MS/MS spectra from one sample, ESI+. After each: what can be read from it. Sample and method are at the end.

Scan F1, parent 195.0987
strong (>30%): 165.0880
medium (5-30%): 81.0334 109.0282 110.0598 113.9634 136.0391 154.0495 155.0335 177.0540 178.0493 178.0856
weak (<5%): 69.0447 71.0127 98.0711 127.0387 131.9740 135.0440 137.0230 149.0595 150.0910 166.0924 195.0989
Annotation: Ion formula probably C9H16NaO3+. A better scan would help confirm this. It comes off at 83 s.
Peak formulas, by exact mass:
195.0989 = precursor
165.0880 = C8H14NaO2+ loss of CH2O
81.0334 = C5H5O+ loss of C4H11NaO2

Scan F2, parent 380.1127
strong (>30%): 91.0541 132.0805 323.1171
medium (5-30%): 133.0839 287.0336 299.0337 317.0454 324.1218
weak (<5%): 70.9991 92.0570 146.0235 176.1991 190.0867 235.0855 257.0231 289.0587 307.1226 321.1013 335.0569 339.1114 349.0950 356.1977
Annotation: By mass alone: 132.0805 C9H10N+, 91.0541 C7H7+. Possible markers: 91.0541 (benzyl or tropylium). Tentative formulas, best first: C16H23NNaO6S+ (score 0.13, explains 77%). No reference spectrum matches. It comes off at 98 s.

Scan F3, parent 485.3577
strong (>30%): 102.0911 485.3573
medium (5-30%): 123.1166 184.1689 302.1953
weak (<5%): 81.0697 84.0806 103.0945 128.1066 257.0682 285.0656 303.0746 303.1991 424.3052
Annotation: Likely CC1(C)CC(OC(=O)CCC(=O)OC2CC(C)(C)N(CCO)C(C)(C)C2)CC(C)(C)N1CCO (C26H48N2O6, [M+H]+). Class: Piperidines. It comes off at 89 s.
Possible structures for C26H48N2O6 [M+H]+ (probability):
CC1(C)CC(OC(=O)CCC(=O)OC2CC(C)(C)N(CCO)C(C)(C)C2)CC(C)(C)N1CCO, p=0.72
CCON1C(C)(C)CC(OC(=O)CCC(=O)OC2CC(C)(C)N(OCC)C(C)(C)C2)CC1(C)C, p=0.04
not listed, p=0.24
Peak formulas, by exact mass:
485.3573 = precursor
302.1953 = C15H28NO5+ loss of C11H21NO
184.1689 = C11H22NO+
128.1066 = C7H14NO+
123.1166 = C9H15+
102.0911 = C5H12NO+

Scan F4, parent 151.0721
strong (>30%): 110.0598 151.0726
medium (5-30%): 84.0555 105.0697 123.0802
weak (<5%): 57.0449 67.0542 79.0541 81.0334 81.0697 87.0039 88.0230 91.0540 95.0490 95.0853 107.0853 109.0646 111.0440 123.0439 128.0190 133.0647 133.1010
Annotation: By mass alone: 110.0598 C6H8NO+, 95.0853 C7H11+, 95.0490 C6H7O+, 84.0555 C3H6N3+, 81.0697 C6H9+, 67.0542 C5H7+, 57.0449 C2H5N2+. No confident formula. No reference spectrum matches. It comes off at 85 s.

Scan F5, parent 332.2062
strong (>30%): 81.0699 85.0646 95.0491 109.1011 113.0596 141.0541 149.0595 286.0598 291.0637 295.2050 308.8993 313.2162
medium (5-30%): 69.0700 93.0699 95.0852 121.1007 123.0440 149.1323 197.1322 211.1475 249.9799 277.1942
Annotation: Ion formula probably C16H30NO6+. It comes off at 104 s.
Peak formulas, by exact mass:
197.1322 = C15H17+ loss of CH13NO6
149.1323 = C11H17+ loss of C5H13NO6
149.0595 = C9H9O2+ loss of C7H21NO4
141.0541 = C7H9O3+ loss of C9H21NO3
123.0440 = C7H7O2+
121.1007 = C9H13+
113.0596 = C6H9O2+
109.1011 = C8H13+
95.0852 = C7H11+
95.0491 = C6H7O+
93.0699 = C7H9+
85.0646 = C5H9O+
81.0699 = C6H9+
69.0700 = C5H9+

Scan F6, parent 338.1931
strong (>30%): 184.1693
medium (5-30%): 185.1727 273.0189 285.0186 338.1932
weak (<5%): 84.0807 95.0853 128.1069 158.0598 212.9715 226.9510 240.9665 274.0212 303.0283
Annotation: C16H29NNaO5+; most likely C16H29NO5 as [M+Na]+. No structure assigned. This ion alone may not settle the call. It comes off at 83 s.
Peak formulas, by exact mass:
338.1932 = precursor
184.1693 = C11H22NO+ loss of C5H7NaO4

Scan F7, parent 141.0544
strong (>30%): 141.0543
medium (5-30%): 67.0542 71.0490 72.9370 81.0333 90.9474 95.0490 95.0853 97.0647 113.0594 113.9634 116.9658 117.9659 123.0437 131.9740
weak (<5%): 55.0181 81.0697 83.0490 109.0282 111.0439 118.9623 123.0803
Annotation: C7H9O3+; most likely C7H8O3 as [M+H]+. No structure assigned. It comes off at 82 s.
Peak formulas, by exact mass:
141.0543 = precursor
123.0437 = C7H7O2+ loss of H2O
113.0594 = C6H9O2+ loss of CO
111.0439 = C6H7O2+ loss of CH2O
109.0282 = C6H5O2+ loss of CH4O
97.0647 = C6H9O+ loss of CO2
95.0490 = C6H7O+ loss of CH2O2
83.0490 = C5H7O+ loss of C2H2O2
81.0333 = C5H5O+ loss of C2H4O2
71.0490 = C4H7O+ loss of C3H2O2
67.0542 = C5H7+ loss of C2H2O3
55.0181 = C3H3O+ loss of C4H6O2

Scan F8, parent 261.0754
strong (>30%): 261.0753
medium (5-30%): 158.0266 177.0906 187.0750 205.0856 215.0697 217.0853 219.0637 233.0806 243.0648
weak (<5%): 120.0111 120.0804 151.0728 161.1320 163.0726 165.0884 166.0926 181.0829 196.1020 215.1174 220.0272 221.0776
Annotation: Losses from the precursor: H2O to 243.0648, CO to 233.0806, CO2 to 217.0853, CH2O2 to 215.0697. No confident formula. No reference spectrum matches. It comes off at 98 s.

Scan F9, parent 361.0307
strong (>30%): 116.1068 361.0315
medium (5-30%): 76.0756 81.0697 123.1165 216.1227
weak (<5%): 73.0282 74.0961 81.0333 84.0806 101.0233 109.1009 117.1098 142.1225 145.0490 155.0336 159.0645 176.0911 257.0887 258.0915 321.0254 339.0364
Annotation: By mass alone: 123.1165 C9H15+, 116.1068 C6H14NO+, 84.0806 C5H10N+, 81.0697 C6H9+, 76.0756 C3H10NO+. No confident formula. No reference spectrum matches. It comes off at 102 s.

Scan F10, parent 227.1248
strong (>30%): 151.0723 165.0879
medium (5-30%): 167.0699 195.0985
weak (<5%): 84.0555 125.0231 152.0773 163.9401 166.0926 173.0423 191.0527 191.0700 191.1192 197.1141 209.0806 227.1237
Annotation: Losses from the precursor: CH4O to 195.0985. No confident formula. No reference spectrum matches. It comes off at 89 s.

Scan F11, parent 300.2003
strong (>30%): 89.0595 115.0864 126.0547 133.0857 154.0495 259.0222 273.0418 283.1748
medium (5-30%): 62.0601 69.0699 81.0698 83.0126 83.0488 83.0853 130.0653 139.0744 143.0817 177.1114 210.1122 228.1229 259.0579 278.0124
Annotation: Ion formula probably C12H30NO7+. A better scan would help confirm this. It comes off at 94 s.
Peak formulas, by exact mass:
283.1748 = C12H27O7+ loss of NH3
139.0744 = C8H11O2+ loss of C4H19NO5
133.0857 = C6H13O3+ loss of C6H17NO4
89.0595 = C4H9O2+
83.0853 = C6H11+
83.0488 = C5H7O+
83.0126 = C4H3O2+
81.0698 = C6H9+
69.0699 = C5H9+

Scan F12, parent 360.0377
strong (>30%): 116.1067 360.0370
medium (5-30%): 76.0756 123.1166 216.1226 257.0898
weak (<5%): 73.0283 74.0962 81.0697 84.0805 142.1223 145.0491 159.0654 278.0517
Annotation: By mass alone: 123.1166 C9H15+, 116.1067 C6H14NO+, 84.0805 C5H10N+, 81.0697 C6H9+, 76.0756 C3H10NO+, 74.0962 C4H12N+. No confident formula. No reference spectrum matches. It comes off at 92 s.

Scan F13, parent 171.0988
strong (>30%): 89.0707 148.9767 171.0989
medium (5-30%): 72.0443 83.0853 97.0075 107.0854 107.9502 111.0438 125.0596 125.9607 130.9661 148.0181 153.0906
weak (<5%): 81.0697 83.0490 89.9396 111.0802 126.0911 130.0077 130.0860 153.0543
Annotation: Ion formula probably C12H12N+. The selected precursor is its M+1 isotope peak. It comes off at 95 s.

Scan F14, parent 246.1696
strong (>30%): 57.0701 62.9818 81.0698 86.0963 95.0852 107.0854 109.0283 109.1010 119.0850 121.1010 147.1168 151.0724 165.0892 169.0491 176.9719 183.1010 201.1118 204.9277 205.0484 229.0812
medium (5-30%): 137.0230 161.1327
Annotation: Ion formula probably C12H24NO4+. It comes off at 101 s.
Peak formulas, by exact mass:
201.1118 = C10H17O4+ loss of C2H7N
183.1010 = C10H15O3+ loss of C2H9NO
147.1168 = C11H15+ loss of CH9NO4
121.1010 = C9H13+ loss of C3H11NO4
119.0850 = C9H11+ loss of C3H13NO4
109.1010 = C8H13+ loss of C4H11NO4
109.0283 = C6H5O2+ loss of C6H19NO2
107.0854 = C8H11+ loss of C4H13NO4
95.0852 = C7H11+ loss of C5H13NO4
81.0698 = C6H9+ loss of C6H15NO4
57.0701 = C4H9+ loss of C8H15NO4

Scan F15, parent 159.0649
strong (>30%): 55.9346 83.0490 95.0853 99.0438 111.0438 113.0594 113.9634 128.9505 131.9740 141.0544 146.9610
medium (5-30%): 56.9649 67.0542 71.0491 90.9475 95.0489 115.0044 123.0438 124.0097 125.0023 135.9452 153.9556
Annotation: C7H11O4+; most likely C7H10O4 as [M+H]+. No structure assigned. It comes off at 90 s.

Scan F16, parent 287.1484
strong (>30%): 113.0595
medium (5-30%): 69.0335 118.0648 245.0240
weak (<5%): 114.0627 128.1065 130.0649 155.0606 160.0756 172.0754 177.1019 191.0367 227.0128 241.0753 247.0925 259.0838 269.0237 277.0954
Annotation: Tentatively C=C(C)C(=O)OCCOCCOCCOC(=O)C(=C)C (C14H22O6, [M+H]+). It comes off at 104 s.
Possible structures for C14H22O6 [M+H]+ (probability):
C=C(C)C(=O)OCCOCCOCCOC(=O)C(=C)C, p=0.61
not listed, p=0.39
Peak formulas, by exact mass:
113.0595 = C6H9O2+ loss of C8H14O4
69.0335 = C4H5O+

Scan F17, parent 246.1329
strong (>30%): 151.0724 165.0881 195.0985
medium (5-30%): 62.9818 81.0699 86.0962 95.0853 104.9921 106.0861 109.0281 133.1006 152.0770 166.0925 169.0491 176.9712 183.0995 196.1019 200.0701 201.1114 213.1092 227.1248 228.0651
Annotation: Ion formula probably C11H20NO5+. Some main peaks are unassigned, so the spectrum may be mixed. It comes off at 85 s.

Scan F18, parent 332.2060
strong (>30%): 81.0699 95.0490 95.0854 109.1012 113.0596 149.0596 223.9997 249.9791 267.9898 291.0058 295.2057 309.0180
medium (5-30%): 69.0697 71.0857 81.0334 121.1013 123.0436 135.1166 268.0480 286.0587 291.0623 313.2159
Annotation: Composition C16H30NO6+; not identified further. A better scan would help confirm this. It comes off at 82 s.

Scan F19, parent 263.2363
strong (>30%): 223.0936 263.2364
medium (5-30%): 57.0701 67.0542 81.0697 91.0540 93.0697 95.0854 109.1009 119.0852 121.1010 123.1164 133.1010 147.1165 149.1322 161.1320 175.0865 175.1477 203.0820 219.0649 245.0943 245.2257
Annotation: Composition C18H31O+; not identified further. It comes off at 98 s.

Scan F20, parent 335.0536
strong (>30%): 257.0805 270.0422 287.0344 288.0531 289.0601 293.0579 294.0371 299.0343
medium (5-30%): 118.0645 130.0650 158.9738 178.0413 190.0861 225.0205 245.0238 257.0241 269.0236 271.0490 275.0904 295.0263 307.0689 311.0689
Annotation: C13H17Cl2N2O4+; most likely C13H16Cl2N2O4 as [M+H]+. No structure assigned. It comes off at 99 s.
Possible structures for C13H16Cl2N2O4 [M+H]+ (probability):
CC(=O)Nc1ccc(C(O)C(CO)NC(=O)C(Cl)Cl)cc1, p=0.50
not listed, p=0.50
Peak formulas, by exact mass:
299.0343 = C13H13Cl2N2O2+ loss of 2 H2O
293.0579 = C12H17Cl2NO3+•
287.0344 = C12H13Cl2N2O2+ loss of CH4O2
269.0236 = C12H11Cl2N2O+ loss of CH6O3
257.0805 = C12H16ClNO3+•
257.0241 = C11H11Cl2N2O+ loss of C2H6O3
245.0238 = C10H11Cl2N2O+ loss of C3H6O3
190.0861 = C11H12NO2+ loss of C2H5Cl2NO2
178.0413 = C10H9ClN+ loss of C3H8ClNO4
130.0650 = C9H8N+
118.0645 = C8H8N+

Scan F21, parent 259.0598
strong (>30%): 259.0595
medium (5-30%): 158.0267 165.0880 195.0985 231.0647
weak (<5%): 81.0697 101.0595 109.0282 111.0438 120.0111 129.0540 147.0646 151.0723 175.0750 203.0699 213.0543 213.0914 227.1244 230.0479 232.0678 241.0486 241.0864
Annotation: Composition C14H11O5+; not identified further. A better scan would help confirm this. It comes off at 101 s.

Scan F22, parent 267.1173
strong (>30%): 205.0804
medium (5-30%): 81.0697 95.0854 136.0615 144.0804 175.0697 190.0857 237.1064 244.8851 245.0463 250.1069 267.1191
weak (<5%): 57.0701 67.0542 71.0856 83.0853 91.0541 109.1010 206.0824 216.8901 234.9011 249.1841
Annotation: C8H16N6NaO3+; most likely C8H16N6O3 as [M+Na]+. No structure assigned. A better scan would help confirm this. It comes off at 84 s.
Possible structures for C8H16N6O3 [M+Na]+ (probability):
COCN(COC)c1nc(N)nc(NCO)n1, p=0.34
COCNc1nc(NCO)nc(NCOC)n1, p=0.07
COCNc1nc(N)nc(N(CO)COC)n1, p=0.04
not listed, p=0.55
Peak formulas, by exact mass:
267.1191 = precursor
237.1064 = C7H14N6NaO2+ loss of CH2O
205.0804 = C6H10N6NaO+ loss of C2H6O2
136.0615 = C5H6N5+ loss of C3H10NNaO3

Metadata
Organism or sample type: Alternaria
MS platform: Q Exactive
Study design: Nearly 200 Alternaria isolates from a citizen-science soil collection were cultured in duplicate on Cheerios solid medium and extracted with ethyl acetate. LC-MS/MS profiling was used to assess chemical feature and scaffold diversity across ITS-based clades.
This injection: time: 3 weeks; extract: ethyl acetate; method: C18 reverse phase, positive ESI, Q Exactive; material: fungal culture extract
Dataset: Chemical and Genetic Fungal Diversity
Accession: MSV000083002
